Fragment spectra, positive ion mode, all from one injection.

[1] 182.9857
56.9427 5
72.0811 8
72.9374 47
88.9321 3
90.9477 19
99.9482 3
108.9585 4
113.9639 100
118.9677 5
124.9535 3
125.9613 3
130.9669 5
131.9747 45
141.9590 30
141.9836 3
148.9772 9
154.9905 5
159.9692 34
Likely inorganic or metal-containing ion. RT = 276 s

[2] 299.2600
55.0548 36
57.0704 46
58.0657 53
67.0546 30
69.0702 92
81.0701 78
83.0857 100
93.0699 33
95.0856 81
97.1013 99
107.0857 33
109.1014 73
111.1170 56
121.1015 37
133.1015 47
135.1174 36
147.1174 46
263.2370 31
By mass alone: 111.1170 C8H15+, 109.1014 C8H13+, 97.1013 C7H13+, 95.0856 C7H11+, 83.0857 C6H11+, 81.0701 C6H9+, 69.0702 C5H9+, 58.0657 C3H8N+. RT = 276 s

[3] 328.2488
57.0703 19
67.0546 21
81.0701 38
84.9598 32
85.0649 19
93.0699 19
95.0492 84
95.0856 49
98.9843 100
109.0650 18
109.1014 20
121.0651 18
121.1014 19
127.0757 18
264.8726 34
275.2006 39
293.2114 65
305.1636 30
Mass differences fit H2O + NH3 to 293.2114. Likely formula C18H30O4 ([M+NH4]+, ion C18H34NO4+). RT = 278 s

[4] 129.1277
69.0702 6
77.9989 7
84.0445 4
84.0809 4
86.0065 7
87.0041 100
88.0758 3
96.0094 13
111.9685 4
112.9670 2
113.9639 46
Likely formula C8H16O ([M+H]+, ion C8H17O+). Some main peaks are unassigned, so the spectrum may be mixed. RT = 279 s

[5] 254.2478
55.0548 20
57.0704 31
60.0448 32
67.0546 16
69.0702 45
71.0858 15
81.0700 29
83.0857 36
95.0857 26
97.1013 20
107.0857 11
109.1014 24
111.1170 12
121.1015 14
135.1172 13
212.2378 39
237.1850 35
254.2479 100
Mass differences fit C2H2O to 212.2378. Fragment formulas: 212.2378 C14H30N+, 69.0702 C5H9+. Likely formula C16H31NO ([M+H]+, ion C16H32NO+). RT = 279 s

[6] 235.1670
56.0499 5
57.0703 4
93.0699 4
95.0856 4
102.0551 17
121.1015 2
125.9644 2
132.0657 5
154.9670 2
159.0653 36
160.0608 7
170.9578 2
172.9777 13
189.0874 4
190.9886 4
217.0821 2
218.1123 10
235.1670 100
Ion formula C13H24NaO2+; adduct and structure open. This ion alone may not settle the call. RT = 281 s

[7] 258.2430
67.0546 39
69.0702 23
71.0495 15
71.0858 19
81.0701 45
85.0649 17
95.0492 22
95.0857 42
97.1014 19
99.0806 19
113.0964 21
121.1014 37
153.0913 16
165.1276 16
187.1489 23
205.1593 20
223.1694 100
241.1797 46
Likely formula C15H28O2 ([M+NH4]+, ion C15H32NO2+). RT = 282 s

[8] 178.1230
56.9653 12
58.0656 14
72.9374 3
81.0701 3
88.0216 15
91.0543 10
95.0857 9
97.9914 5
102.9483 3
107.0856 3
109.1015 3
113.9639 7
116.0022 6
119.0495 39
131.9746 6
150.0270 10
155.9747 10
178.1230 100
Mass differences fit C3H9N to 119.0495. Peaks explained: 119.0495 C8H7O+, 109.1015 C8H13+, 107.0856 C8H11+, 95.0857 C7H11+, 91.0543 C7H7+, 58.0656 C3H8N+. Best ion formula, uncertain: C11H16NO+. RT = 283 s.
Candidates for C11H16NO [M]+, with the chance of each: trimethyl(phenacyl)azanium, C[N+](C)(C)CC(=O)c1ccccc1 (10%); (2-formylphenyl)methyl-trimethylazanium, C[N+](C)(C)Cc1ccccc1C=O (7%); (3-formylphenyl)methyl-trimethylazanium, C[N+](C)(C)Cc1cccc(C=O)c1 (6%); (4-formylphenyl)methyl-trimethylazanium, C[N+](C)(C)Cc1ccc(C=O)cc1 (5%); none of these (72%)

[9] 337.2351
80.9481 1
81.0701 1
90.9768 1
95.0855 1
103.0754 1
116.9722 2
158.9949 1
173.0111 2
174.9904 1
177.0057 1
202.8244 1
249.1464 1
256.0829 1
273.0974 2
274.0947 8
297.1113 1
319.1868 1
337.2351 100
Ion formula C18H34NaO4+; adduct and structure open. This ion alone may not settle the call. RT = 283 s

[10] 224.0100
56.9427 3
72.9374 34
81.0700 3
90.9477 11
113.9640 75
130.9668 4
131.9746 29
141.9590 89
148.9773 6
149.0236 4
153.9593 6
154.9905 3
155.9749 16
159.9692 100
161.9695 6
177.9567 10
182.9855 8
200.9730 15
Likely inorganic or metal-containing ion. RT = 283 s

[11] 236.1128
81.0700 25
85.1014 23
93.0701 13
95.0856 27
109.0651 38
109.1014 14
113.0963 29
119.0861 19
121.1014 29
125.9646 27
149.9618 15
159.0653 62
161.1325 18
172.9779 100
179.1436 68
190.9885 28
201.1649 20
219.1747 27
Ion formula C9H18NO6+; adduct and structure open. This scan alone may not settle the call. Some main peaks are unassigned, so the spectrum may be mixed. RT = 284 s

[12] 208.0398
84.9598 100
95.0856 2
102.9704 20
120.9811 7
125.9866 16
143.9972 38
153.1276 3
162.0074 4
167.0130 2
Reads as calcium adduct ion (CaC7H10N3O2+). RT = 284 s

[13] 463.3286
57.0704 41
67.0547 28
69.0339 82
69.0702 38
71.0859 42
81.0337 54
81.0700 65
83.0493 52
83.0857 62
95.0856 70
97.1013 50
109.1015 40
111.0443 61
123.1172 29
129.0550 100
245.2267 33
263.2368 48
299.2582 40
Likely formula C24H46O8 ([M+H]+, ion C24H47O8+). RT = 285 s.
Candidates for C24H46O8 [M+H]+, with the chance of each: CCCCCCCCC1OC1CCCCCCCC(=O)OCC(O)C(O)C(O)C(O)CO (9%); CCCCCCCCC(O)C(O)CCCCCCCC(=O)OCC(O)C1OCC(O)C1O (in silico) (7%); none of these (84%)

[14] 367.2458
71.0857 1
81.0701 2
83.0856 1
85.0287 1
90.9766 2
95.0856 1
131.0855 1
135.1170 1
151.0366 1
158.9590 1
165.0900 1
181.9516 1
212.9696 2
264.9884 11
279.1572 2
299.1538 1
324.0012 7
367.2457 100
Best ion formula, uncertain: C19H36NaO5+. This scan alone may not settle the call. RT = 286 s

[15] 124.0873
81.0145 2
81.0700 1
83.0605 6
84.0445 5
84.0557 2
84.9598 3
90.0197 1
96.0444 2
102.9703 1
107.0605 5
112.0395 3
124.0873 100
Mass differences fit NH3 to 107.0605. Assigned ions: 107.0605 C6H7N2+, 84.0557 C3H6N3+, 83.0605 C4H7N2+. Ion formula C6H10N3+; adduct and structure open. RT = 286 s

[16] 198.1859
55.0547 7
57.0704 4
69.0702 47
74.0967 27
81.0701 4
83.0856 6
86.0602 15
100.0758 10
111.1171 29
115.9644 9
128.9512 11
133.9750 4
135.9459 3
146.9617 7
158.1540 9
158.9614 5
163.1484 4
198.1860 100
Main product ions: 111.1171 C8H15+, 69.0702 C5H9+. Likely formula C12H23NO ([M+H]+, ion C12H24NO+). RT = 287 s

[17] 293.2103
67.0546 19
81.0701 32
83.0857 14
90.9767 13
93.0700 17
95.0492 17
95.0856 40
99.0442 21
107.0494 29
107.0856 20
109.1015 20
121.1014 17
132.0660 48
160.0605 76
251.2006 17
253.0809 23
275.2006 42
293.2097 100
Mass differences fit H2O to 275.2006, C2H2O to 251.2006. By mass alone: 121.1014 C9H13+, 109.1015 C8H13+, 107.0856 C8H11+, 107.0494 C7H7O+, 99.0442 C5H7O2+, 95.0856 C7H11+, 81.0701 C6H9+, 67.0546 C5H7+. RT = 290 s

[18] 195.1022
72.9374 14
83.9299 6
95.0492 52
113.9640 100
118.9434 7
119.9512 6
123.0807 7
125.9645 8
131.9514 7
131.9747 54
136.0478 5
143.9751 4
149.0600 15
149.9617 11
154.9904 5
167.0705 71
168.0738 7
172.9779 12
Mass differences fit C2H4 to 167.0705, C2H6O to 149.0600. Likely formula C11H14O3 ([M+H]+, ion C11H15O3+). Some main peaks are unassigned, so the spectrum may be mixed. RT = 291 s

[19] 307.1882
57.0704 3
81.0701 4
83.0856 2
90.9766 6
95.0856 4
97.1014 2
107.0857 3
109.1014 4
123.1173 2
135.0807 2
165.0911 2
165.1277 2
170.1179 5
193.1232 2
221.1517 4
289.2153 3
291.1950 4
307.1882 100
Ion formula C16H28NaO4+; adduct and structure open. This ion alone may not settle the call. RT = 291 s

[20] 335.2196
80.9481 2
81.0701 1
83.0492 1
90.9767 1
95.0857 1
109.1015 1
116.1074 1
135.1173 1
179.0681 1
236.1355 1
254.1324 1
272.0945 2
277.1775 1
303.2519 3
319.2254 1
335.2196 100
Best ion formula, uncertain: C18H32NaO4+. This scan alone may not settle the call. RT = 292 s

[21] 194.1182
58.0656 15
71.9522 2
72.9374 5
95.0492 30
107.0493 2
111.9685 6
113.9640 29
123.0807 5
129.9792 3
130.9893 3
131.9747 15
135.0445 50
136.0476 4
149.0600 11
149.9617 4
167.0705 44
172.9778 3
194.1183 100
Mass differences fit C2H7N to 149.0600, C3H9N to 135.0445. Likely formula C11H15NO2 ([M+H]+, ion C11H16NO2+). RT = 292 s

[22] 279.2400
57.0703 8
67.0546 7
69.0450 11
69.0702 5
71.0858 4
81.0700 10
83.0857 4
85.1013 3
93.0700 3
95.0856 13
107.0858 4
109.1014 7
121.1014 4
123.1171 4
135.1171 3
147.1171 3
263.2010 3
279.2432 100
By mass alone: 85.1013 C6H13+, 83.0857 C6H11+, 71.0858 C5H11+, 69.0702 C5H9+, 69.0450 C3H5N2+, 67.0546 C5H7+, 57.0703 C4H9+. RT = 293 s

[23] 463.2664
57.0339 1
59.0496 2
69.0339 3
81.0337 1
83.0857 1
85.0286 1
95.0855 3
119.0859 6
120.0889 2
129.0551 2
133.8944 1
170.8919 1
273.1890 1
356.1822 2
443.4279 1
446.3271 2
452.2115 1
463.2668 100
By mass alone: 129.0551 C6H9O3+, 119.0859 C9H11+, 95.0855 C7H11+, 85.0286 C4H5O2+, 83.0857 C6H11+, 69.0339 C4H5O+, 59.0496 C3H7O+, 57.0339 C3H5O+. Ranked ion formulas (unconfirmed): C24H40NaO7+ 0.10. RT = 294 s

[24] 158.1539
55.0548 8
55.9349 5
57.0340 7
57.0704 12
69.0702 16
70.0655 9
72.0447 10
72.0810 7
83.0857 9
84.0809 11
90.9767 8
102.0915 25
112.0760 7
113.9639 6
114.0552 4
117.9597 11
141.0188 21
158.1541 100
Mass differences fit C4H8 to 102.0915. Likely formula C9H19NO ([M+H]+, ion C9H20NO+). RT = 294 s.
Candidates for C9H19NO [M+H]+, with the chance of each: 1-Hydroxy-2,2,6,6-tetramethylpiperidine, CC1(C)CCCC(C)(C)N1O (25%); none of these (75%)

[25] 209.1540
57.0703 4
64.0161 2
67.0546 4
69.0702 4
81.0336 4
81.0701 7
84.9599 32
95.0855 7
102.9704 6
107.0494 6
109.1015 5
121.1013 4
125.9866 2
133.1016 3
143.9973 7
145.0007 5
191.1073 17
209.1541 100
Fragments: 121.1013 C9H13+, 109.1015 C8H13+, 107.0494 C7H7O+, 95.0855 C7H11+, 81.0701 C6H9+, 67.0546 C5H7+. Best ion formula, uncertain: C13H21O2+. RT = 295 s

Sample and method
Organism: Mus musculus
Instrument: Q Exactive
This injection: material: blood plasma; time: 10 weeks
Project: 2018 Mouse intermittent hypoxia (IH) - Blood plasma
Tags: intermittent hypoxia, Blood plasma
